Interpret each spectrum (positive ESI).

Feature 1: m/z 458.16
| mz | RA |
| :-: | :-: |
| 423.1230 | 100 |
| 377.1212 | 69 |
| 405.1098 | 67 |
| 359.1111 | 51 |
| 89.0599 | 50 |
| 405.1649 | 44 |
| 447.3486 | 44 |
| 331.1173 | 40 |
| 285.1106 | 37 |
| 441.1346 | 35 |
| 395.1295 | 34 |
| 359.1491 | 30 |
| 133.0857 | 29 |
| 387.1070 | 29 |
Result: Reads as metal adduct ion. Confidence 0.59. It comes off at 228 s.

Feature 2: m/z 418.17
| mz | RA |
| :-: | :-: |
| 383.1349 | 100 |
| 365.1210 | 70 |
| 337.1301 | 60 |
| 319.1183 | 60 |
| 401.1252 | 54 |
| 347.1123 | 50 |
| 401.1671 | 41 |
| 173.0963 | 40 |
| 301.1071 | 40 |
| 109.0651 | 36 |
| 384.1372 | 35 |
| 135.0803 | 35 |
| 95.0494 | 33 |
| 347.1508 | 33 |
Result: Small ions: 109.0651 C7H9O+, 95.0494 C6H7O+. It comes off at 229 s.

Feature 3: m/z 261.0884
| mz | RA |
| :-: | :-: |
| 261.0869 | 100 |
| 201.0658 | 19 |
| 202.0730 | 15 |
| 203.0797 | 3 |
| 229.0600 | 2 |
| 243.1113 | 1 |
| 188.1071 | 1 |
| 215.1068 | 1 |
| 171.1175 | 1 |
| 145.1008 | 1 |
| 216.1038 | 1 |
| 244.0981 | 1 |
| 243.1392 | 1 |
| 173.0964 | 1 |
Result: Unknown. It comes off at 230 s.

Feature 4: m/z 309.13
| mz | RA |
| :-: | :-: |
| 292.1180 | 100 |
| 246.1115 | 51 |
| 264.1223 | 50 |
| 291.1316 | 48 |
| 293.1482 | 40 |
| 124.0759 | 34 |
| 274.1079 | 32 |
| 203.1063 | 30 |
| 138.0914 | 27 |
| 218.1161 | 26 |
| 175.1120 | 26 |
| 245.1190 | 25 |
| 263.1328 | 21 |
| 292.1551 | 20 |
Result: No confident match or formula. It comes off at 230 s.

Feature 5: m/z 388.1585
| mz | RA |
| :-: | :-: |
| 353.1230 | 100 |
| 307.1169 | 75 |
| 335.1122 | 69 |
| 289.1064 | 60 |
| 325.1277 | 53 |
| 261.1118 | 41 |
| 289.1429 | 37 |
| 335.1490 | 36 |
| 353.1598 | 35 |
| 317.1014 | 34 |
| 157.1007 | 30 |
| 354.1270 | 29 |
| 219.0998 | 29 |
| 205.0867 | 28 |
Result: Small ions: 157.1007 C12H13+. It comes off at 231 s.

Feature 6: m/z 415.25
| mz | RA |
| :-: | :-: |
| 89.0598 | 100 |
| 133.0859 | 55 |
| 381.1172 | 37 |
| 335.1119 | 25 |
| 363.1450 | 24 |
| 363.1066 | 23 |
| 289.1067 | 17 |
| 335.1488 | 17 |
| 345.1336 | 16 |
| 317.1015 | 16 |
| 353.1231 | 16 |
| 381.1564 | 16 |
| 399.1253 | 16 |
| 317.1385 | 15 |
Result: Small ions: 89.0598 C4H9O2+. Commonly read as 89.0598 (polyethylene glycol unit), though other structures fit. It comes off at 232 s.

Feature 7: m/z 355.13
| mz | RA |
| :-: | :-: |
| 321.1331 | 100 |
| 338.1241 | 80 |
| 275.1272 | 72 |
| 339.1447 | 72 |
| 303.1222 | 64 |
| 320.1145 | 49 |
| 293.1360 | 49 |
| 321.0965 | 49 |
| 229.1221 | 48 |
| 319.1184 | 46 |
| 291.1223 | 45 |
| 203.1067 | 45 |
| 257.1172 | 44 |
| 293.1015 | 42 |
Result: Likely calcium adduct ion: CaC15H25NO6+. Confidence 0.63. It comes off at 236 s.

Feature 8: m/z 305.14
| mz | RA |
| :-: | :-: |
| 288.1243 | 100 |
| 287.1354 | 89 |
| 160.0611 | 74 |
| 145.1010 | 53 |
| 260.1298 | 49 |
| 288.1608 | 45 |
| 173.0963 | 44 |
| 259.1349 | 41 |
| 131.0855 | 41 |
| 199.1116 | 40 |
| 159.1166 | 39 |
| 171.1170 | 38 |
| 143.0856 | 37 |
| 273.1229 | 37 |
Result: Small ions: 171.1170 C13H15+, 159.1166 C12H15+, 145.1010 C11H13+, 143.0856 C11H11+, 131.0855 C10H11+. It comes off at 238 s.

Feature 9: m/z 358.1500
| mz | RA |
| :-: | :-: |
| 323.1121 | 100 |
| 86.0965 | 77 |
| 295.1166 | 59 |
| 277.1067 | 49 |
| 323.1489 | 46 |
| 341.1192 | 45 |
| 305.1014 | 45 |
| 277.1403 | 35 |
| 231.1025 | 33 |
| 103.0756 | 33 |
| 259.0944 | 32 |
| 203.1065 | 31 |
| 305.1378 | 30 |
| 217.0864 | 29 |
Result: Small ions: 103.0756 C5H11O2+, 86.0965 C5H12N+. Commonly read as 86.0965 (leucine or isoleucine immonium), though other structures fit. It comes off at 240 s.

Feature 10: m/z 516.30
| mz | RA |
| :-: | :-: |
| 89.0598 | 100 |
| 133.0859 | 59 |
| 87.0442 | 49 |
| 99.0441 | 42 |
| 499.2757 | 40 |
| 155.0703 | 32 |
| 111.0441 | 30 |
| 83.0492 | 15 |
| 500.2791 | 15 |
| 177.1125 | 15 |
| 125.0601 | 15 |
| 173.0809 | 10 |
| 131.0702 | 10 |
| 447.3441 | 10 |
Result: Small ions: 125.0601 C7H9O2+, 89.0598 C4H9O2+, 87.0442 C4H7O2+, 83.0492 C5H7O+. Commonly read as 89.0598 (polyethylene glycol unit), though other structures fit. It comes off at 242 s.

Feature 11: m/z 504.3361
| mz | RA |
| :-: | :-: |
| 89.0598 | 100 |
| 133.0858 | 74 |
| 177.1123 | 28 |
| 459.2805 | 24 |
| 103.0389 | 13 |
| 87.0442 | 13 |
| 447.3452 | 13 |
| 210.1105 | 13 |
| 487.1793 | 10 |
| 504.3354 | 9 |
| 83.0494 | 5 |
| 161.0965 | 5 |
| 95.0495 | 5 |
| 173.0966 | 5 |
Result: Small ions: 103.0389 C4H7O3+, 95.0495 C6H7O+, 89.0598 C4H9O2+, 87.0442 C4H7O2+, 83.0494 C5H7O+. Commonly read as 89.0598 (polyethylene glycol unit), though other structures fit. It comes off at 245 s.

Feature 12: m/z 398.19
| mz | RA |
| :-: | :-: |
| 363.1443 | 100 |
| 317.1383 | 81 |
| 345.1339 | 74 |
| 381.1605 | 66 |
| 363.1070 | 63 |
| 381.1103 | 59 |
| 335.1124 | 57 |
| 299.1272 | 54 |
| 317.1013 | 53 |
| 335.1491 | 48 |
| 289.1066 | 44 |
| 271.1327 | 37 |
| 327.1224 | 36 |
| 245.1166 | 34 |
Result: Not annotated. It comes off at 245 s.

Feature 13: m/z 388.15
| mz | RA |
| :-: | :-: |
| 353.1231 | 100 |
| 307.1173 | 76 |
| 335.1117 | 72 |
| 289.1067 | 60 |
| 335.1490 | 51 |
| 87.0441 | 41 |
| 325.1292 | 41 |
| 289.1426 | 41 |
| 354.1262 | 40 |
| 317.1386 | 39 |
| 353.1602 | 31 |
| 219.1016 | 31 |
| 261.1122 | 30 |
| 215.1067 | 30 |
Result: Small ions: 87.0441 C4H7O2+. It comes off at 247 s.

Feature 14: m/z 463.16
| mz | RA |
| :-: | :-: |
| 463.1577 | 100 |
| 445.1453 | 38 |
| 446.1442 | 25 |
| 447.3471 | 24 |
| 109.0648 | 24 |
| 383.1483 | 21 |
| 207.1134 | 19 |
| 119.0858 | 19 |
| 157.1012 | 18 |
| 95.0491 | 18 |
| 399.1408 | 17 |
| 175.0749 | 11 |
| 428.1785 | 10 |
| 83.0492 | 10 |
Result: Small ions: 157.1012 C12H13+, 119.0858 C9H11+, 83.0492 C5H7O+. It comes off at 250 s.

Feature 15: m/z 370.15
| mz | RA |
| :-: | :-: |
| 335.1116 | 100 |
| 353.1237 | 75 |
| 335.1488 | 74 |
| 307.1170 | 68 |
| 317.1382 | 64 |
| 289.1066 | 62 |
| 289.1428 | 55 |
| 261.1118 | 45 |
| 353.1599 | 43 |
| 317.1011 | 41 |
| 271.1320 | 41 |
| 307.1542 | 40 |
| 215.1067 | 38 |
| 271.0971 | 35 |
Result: Unknown. It comes off at 250 s.

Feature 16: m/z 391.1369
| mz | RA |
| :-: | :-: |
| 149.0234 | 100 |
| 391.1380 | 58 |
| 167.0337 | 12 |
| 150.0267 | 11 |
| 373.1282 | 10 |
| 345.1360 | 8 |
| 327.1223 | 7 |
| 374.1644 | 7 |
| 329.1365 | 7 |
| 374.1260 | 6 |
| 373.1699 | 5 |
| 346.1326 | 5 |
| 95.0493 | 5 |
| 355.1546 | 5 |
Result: Small ions: 95.0493 C6H7O+. It comes off at 250 s.

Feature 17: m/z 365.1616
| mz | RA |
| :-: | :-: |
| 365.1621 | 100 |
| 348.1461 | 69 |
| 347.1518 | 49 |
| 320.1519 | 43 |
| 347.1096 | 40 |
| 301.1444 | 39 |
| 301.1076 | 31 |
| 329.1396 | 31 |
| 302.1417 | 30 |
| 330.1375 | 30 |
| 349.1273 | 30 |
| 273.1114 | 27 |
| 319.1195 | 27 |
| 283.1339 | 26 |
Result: Not annotated. It comes off at 251 s.

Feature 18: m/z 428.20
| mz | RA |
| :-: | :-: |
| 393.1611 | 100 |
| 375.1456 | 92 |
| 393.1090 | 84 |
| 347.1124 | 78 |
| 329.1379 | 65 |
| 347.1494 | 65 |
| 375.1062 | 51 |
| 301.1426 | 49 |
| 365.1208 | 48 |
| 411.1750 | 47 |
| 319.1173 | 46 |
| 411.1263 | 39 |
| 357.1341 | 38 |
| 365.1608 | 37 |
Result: Unknown. It comes off at 251 s.

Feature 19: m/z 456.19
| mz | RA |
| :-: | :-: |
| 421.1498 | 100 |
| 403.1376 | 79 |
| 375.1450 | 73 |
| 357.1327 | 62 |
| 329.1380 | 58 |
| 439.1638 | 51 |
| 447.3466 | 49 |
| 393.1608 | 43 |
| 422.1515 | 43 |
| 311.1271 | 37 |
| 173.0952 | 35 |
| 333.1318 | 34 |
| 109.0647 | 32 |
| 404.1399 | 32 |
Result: Unknown. It comes off at 252 s.

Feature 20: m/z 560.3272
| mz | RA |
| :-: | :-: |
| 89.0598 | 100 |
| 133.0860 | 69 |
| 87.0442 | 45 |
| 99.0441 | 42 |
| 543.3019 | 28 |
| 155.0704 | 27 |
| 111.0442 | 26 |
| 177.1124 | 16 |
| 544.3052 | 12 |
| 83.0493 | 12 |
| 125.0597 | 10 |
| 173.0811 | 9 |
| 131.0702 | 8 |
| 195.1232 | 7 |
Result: Small ions: 111.0442 C6H7O2+, 99.0441 C5H7O2+, 89.0598 C4H9O2+, 87.0442 C4H7O2+, 83.0493 C5H7O+. Commonly read as 89.0598 (polyethylene glycol unit), though other structures fit. It comes off at 254 s.

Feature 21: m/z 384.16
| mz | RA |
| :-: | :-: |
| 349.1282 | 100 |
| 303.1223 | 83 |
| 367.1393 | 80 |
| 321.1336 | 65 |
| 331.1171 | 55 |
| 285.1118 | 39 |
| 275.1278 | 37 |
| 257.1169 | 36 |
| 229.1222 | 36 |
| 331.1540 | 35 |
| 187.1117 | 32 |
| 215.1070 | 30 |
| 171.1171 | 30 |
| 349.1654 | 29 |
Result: Likely calcium adduct ion: CaC13H32N2O6S+. This scan alone may not settle the call. Confidence 0.69. It comes off at 255 s.

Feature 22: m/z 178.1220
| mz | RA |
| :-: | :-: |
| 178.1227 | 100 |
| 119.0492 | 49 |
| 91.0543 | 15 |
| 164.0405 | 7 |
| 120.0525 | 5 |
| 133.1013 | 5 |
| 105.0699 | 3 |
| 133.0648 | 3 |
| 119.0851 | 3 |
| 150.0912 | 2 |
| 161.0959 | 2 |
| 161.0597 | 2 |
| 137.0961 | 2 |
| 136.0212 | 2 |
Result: Small ions: 133.1013 C10H13+, 119.0851 C9H11+, 105.0699 C8H9+, 91.0543 C7H7+. Commonly read as 91.0543 (benzyl or tropylium), though other structures fit. It comes off at 255 s.

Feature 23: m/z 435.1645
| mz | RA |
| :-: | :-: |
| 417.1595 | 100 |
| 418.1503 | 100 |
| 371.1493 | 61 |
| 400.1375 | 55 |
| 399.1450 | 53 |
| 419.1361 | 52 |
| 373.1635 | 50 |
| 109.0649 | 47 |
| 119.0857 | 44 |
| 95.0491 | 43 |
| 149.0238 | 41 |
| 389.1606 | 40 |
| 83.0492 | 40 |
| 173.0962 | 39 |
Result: Small ions: 119.0857 C9H11+, 109.0649 C7H9O+. It comes off at 256 s.

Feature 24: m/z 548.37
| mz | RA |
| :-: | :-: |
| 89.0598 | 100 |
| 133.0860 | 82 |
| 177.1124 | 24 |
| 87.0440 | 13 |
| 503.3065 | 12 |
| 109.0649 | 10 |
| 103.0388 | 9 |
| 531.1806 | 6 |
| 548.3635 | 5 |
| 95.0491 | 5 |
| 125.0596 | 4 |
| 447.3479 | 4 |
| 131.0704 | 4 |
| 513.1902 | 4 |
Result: Small ions: 109.0649 C7H9O+, 103.0388 C4H7O3+, 89.0598 C4H9O2+, 87.0440 C4H7O2+. Commonly read as 89.0598 (polyethylene glycol unit), though other structures fit. It comes off at 256 s.

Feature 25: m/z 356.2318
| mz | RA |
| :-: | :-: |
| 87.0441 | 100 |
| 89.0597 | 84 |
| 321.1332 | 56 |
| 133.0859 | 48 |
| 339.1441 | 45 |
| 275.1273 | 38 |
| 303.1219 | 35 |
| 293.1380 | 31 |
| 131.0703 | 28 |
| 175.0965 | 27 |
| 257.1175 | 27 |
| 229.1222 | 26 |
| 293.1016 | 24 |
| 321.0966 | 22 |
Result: Small ions: 89.0597 C4H9O2+, 87.0441 C4H7O2+. Commonly read as 89.0597 (polyethylene glycol unit), though other structures fit. It comes off at 258 s.

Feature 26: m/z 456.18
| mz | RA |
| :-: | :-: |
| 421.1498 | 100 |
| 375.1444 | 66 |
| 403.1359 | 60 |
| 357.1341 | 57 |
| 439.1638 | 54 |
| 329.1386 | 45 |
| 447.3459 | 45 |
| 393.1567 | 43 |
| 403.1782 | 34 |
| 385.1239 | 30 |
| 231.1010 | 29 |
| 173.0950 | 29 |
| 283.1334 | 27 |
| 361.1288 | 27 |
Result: Unknown. It comes off at 261 s.

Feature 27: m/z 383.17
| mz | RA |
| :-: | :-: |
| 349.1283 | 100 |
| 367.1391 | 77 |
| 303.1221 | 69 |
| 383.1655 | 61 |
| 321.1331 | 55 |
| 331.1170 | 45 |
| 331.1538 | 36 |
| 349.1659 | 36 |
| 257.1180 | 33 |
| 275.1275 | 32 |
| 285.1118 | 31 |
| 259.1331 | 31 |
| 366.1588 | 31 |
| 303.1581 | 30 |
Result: No annotation. It comes off at 261 s.

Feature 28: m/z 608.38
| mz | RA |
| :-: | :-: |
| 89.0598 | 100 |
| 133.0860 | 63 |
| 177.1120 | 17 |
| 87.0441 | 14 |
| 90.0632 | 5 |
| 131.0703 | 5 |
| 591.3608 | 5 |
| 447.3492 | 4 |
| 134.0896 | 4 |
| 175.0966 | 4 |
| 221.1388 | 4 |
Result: Small ions: 89.0598 C4H9O2+, 87.0441 C4H7O2+. Commonly read as 89.0598 (polyethylene glycol unit), though other structures fit. It comes off at 262 s.

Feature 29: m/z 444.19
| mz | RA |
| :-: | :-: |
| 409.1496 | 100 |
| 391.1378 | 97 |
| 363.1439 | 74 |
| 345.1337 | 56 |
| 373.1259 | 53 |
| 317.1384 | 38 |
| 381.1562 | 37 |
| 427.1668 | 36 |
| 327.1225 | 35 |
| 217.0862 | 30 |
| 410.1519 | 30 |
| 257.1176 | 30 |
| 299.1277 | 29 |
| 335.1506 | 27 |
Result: No annotation. It comes off at 262 s.

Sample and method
Source given for the study: environmental samples
Acquired on: Q Exactive
Preparation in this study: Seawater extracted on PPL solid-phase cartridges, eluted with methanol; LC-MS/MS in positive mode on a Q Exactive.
Method: positive mode
Material: seawater dissolved organic matter
Extract: PPL solid-phase extraction
Dataset: Marine DOM Hawaii K-Bay Survey
Keywords: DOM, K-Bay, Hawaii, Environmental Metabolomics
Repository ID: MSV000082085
